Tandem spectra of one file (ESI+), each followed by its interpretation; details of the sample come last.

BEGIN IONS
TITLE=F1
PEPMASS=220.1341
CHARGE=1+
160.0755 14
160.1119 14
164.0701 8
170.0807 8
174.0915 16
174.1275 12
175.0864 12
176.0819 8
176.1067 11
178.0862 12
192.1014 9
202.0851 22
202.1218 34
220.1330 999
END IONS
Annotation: C13H18NO2+; most likely C13H17NO2 as [M+H]+. No structure assigned. (p = 0.75). Elutes at 2.3 min.
Candidates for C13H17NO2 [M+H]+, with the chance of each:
  17% Dihydrosecurinine, O=C1CC2=CCC3CC2(O1)C1CCCCN31
  83% other
Assigned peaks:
  220.1330 = C13H18NO2+ precursor
  202.1218 = C13H16NO+ (loss of H2O)
  192.1014 = C11H14NO2+ (loss of C2H4)
  178.0862 = C10H12NO2+ (loss of C3H6)
  176.1067 = C11H14NO+ (loss of C2H4O)
  174.1275 = C12H16N+ (loss of CH2O2)
  174.0915 = C11H12NO+ (loss of C2H6O)
  164.0701 = C9H10NO2+ (loss of C4H8)
  160.1119 = C11H14N+ (loss of C2H4O2)
  160.0755 = C10H10NO+ (loss of C3H8O)

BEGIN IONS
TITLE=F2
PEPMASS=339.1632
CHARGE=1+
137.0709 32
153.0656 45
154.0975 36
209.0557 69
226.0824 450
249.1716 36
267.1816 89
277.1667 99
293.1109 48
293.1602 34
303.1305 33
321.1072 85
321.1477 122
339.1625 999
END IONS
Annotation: Fragments with one fitting formula: 154.0975 C7H12N3O+, 153.0656 C7H9N2O2+, 137.0709 C7H9N2O+. Elutes at 2.3 min.

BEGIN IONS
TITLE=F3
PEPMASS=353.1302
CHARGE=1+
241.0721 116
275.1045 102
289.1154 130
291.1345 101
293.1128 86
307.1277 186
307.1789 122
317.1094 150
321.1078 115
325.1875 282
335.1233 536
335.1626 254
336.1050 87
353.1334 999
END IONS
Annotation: Probably not a sample metabolite as such: calcium adduct ion, CaC16H26N2O2Cl+. A better scan would help confirm this. (p = 0.69). Elutes at 2.3 min.

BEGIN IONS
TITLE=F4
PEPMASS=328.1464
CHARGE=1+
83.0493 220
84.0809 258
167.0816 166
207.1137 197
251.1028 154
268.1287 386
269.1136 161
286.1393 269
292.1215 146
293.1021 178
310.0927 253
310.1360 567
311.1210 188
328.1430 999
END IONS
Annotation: Losses from the precursor: NH3 to 311.1210, H2O to 310.1360. Fragments with one fitting formula: 84.0809 C5H10N+, 83.0493 C5H7O+. Elutes at 2.3 min.

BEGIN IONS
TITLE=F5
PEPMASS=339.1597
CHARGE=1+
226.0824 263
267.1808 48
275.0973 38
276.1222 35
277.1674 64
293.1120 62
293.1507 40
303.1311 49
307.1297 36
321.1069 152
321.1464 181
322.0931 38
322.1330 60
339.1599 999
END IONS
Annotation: Likely metal adduct ion. (p = 0.58). Elutes at 2.3 min.

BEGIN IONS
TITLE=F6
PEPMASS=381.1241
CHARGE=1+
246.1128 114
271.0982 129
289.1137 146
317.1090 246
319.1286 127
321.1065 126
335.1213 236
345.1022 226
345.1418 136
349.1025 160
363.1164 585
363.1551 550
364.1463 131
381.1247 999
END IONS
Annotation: Losses from the precursor: 2 H2O to 345.1022, CH2O2 + H2O to 317.1090. Elutes at 2.3 min.

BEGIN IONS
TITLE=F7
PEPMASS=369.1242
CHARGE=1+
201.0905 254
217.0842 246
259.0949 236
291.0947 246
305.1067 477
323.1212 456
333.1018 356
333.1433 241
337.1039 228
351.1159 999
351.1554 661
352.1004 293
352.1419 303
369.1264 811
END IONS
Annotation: Unknown. Elutes at 2.3 min.

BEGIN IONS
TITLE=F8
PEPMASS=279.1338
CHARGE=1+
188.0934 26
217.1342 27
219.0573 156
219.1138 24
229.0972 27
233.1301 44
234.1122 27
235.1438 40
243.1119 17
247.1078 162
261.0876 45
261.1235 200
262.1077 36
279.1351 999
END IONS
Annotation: The ion is C14H19N2O4+. A better scan would help confirm this. (p = 0.93). Elutes at 2.3 min.
Assigned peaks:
  279.1351 = C14H19N2O4+ precursor
  262.1077 = C14H16NO4+ (loss of NH3)
  261.1235 = C14H17N2O3+ (loss of H2O)
  247.1078 = C13H15N2O3+ (loss of CH4O)
  243.1119 = C14H15N2O2+ (loss of 2 H2O)
  235.1438 = C13H19N2O2+ (loss of CO2)
  234.1122 = C13H16NO3+ (loss of CH3NO)
  229.0972 = C13H13N2O2+ (loss of CH6O2)
  219.1138 = C12H15N2O2+ (loss of C2H4O2)
  217.1342 = C13H17N2O+ (loss of CH2O3)

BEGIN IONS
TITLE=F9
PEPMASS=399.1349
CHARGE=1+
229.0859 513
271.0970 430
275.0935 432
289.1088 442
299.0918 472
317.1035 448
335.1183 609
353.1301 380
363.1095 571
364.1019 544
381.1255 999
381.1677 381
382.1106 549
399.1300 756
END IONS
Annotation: Losses from the precursor: H2O to 381.1255, CH2O2 to 353.1301, CH2O2 + H2O to 335.1183. Ranked ion formulas (unconfirmed): C21H20FN2O5+ (score 0.68, explains 76%). Top candidate: [M+H]+ of C21H19FN2O5. If C21H20FN2O5+: assigned ions: 381.1255 C21H18FN2O4+, 353.1301 C20H18FN2O3+, 335.1183 C20H16FN2O2+, 299.0918 C17H15O5+, 229.0859 C14H13O3+. Elutes at 2.3 min.

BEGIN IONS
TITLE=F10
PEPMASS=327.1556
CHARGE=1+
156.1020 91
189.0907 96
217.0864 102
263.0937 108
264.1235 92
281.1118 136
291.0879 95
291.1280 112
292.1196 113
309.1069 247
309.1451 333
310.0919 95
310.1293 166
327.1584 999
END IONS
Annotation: Probably not a sample metabolite as such: calcium adduct ion, CaC12H28N2O4Na+. (p = 0.57). Elutes at 2.4 min.

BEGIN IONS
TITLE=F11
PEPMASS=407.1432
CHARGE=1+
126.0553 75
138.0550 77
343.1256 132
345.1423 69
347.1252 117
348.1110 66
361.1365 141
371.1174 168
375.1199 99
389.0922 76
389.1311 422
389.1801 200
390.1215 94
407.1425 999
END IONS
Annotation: Best ion formula, uncertain: C17H24N2NaO8+. This ion alone may not settle the call. (p = 0.82). Elutes at 2.4 min.
Assigned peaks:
  407.1425 = C17H24N2NaO8+ precursor
  389.1311 = C17H22N2NaO7+ (loss of H2O)
  361.1365 = C16H22N2NaO6+ (loss of CH2O2)
  347.1252 = C17H19N2O6+ (loss of H5NaO2)
  345.1423 = C16H22N2NaO5+ (loss of CH2O3)
  343.1256 = C16H20N2NaO5+ (loss of CH2O2 + H2O)
  138.0550 = C7H8NO2+
  126.0553 = C6H8NO2+

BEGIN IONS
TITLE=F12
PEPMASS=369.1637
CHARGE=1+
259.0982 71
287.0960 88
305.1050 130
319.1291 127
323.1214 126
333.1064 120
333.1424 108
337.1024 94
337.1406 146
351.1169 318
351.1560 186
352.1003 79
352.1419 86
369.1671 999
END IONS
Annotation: Losses from the precursor: 2 H2O to 333.1424, C2H6O to 323.1214. Elutes at 2.4 min.

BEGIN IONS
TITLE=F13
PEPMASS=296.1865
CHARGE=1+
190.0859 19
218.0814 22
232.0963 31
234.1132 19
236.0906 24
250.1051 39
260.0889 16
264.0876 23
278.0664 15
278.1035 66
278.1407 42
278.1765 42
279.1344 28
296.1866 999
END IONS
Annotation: Best ion formula, uncertain: C16H26NO4+. Elutes at 2.4 min.

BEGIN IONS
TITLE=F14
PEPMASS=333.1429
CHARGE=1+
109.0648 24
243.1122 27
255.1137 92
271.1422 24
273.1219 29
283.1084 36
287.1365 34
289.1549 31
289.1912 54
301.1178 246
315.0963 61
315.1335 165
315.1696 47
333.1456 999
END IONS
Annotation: Losses from the precursor: H2O to 315.1335, CH4O to 301.1178, CH2O2 to 287.1365, C2H4O2 to 273.1219. Fragments with one fitting formula: 109.0648 C7H9O+. Elutes at 2.4 min.

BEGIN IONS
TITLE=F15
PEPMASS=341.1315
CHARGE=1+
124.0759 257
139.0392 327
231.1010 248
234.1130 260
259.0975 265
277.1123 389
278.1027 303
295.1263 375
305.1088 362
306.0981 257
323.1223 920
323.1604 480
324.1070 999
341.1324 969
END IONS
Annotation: Likely metal adduct ion. (p = 0.56). Elutes at 2.4 min.

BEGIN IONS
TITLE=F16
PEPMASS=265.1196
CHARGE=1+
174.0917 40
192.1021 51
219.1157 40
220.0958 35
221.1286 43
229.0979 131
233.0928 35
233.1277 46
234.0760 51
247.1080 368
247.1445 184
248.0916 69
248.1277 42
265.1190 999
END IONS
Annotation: Best ion formula, uncertain: C13H17N2O4+. (p = 0.75). Elutes at 2.5 min.
Assigned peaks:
  265.1190 = C13H17N2O4+ precursor
  248.0916 = C13H14NO4+ (loss of NH3)
  247.1080 = C13H15N2O3+ (loss of H2O)
  234.0760 = C12H12NO4+ (loss of CH5N)
  233.0928 = C12H13N2O3+ (loss of CH4O)
  229.0979 = C13H13N2O2+ (loss of 2 H2O)
  221.1286 = C12H17N2O2+ (loss of CO2)
  192.1021 = C11H14NO2+ (loss of C2H3NO2)
  174.0917 = C11H12NO+ (loss of C2H5NO3)

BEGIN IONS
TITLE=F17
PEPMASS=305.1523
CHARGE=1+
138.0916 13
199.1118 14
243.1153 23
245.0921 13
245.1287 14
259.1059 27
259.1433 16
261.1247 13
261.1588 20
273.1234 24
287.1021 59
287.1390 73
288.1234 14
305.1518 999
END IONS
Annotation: Fragments with one fitting formula: 138.0916 C8H12NO+. Elutes at 2.5 min.

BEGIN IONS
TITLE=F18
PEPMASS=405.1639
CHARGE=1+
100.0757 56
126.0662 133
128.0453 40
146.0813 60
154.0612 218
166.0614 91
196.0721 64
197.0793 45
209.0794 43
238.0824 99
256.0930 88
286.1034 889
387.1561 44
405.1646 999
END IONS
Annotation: Fragments with one fitting formula: 154.0612 C6H8N3O2+, 146.0813 C6H12NO3+, 126.0662 C5H8N3O+, 100.0757 C5H10NO+. Elutes at 2.5 min.

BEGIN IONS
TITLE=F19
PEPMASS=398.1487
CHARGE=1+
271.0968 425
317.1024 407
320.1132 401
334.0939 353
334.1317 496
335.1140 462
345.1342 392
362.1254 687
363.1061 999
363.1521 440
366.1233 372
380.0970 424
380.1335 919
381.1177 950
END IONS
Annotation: Losses from the precursor: CH4O to 366.1233, CH2O2 + H2O to 334.1317. Elutes at 2.5 min.

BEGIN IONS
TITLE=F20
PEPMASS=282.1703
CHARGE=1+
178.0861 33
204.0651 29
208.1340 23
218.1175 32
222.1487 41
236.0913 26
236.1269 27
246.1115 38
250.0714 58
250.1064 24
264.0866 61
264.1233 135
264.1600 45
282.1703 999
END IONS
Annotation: Best ion formula, uncertain: C15H24NO4+. Elutes at 2.5 min.

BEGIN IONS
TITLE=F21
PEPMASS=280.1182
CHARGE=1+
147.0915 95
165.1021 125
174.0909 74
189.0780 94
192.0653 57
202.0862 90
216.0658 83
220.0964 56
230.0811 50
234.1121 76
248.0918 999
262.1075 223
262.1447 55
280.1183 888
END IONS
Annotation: Probably not a sample metabolite as such: calcium adduct ion, CaC11H23NO3Na+. (p = 0.51). Elutes at 2.5 min.

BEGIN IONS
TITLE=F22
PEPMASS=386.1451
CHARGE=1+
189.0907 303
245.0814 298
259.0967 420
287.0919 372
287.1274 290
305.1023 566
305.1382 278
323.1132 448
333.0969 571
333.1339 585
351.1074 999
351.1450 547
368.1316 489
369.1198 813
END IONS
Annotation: Losses from the precursor: NH3 to 369.1198, H2O + NH3 to 351.1074. Elutes at 2.6 min.

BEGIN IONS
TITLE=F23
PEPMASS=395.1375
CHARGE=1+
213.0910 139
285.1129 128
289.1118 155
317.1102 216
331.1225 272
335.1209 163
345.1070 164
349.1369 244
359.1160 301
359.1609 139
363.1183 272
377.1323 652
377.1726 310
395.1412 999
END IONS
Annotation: Probably not a sample metabolite as such: calcium adduct ion, CaC13H29N3O6S+. (p = 0.57). Elutes at 2.6 min.

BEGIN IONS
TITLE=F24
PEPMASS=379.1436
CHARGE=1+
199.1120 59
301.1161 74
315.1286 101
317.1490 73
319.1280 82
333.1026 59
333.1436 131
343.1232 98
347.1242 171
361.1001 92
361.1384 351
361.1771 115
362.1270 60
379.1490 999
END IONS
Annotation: Losses from the precursor: 2 H2O to 343.1232, C2H6O to 333.1026, CH2O2 + H2O to 315.1286. Elutes at 2.6 min.

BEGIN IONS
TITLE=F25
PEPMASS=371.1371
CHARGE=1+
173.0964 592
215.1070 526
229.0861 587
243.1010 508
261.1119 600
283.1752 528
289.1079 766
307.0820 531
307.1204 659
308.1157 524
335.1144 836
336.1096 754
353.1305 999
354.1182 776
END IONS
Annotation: Probably not a sample metabolite as such: calcium adduct ion, CaC17H26NO4Na+. (p = 0.60). Elutes at 2.6 min.

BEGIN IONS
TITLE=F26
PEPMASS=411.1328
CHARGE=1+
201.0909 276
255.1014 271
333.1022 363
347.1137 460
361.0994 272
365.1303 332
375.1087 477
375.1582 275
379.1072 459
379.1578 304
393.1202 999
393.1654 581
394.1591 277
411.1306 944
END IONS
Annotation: Losses from the precursor: CH4O to 379.1072. Elutes at 2.6 min.

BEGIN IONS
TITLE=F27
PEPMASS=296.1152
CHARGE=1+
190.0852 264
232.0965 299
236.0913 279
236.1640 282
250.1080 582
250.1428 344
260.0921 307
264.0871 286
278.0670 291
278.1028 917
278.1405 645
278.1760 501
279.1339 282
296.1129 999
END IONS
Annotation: Unknown. Elutes at 2.6 min.

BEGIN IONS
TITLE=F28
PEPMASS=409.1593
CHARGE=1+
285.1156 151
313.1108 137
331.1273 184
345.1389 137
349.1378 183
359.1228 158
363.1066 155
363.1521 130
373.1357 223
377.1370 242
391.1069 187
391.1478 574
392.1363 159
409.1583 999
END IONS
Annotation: Losses from the precursor: H2O to 391.1478, C2H4O2 to 349.1378. Elutes at 2.6 min.

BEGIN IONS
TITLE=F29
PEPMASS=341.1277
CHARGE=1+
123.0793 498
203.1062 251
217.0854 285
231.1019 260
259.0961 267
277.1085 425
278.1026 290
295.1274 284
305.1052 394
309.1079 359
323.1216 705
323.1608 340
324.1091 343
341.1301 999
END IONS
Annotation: No annotation. Elutes at 2.6 min.

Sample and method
Source given for the study: environmental samples
Instrument: Q Exactive
Extract: solid phase extraction (PPL), methanol
Method: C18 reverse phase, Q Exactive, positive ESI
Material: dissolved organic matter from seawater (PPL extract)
Data set: Lab ETNP 2017 and 2018
